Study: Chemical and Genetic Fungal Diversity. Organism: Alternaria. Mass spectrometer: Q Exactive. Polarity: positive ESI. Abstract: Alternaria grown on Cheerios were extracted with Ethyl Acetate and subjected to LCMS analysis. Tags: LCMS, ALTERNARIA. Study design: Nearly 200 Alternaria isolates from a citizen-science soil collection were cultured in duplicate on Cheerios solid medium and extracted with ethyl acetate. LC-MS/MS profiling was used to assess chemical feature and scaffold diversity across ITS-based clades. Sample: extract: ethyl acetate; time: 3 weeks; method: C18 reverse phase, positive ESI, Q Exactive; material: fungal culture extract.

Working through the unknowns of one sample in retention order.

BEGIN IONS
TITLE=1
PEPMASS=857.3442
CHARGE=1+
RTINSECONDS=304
290.100 3
321.109 3
338.136 12 C18H21NNaO4+
440.168 100 C22H27NNaO7+
441.171 14
516.085 3
END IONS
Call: Tentative composition C44H54N2NaO14+. Another ion of the same compound would help confirm this.

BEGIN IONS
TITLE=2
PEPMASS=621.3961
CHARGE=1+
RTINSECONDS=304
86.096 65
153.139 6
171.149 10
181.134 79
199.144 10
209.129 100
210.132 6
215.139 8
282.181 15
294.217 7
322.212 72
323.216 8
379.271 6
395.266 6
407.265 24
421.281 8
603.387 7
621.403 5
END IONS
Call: Low-mass fragments fit 171.149 C9H19N2O+, 153.139 C9H17N2+, 86.096 C5H12N+. Possible markers: 86.096 (leucine or isoleucine immonium). Formula candidates: C31H53N6O7+, score 0.23.

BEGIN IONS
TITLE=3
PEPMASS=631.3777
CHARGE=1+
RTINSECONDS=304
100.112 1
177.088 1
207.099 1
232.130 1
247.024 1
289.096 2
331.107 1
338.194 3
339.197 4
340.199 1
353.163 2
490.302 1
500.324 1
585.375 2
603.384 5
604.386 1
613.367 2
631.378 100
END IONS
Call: Mass differences fit H2O to 613.367, CO to 603.384. Low-mass fragments fit 100.112 C6H14N+.
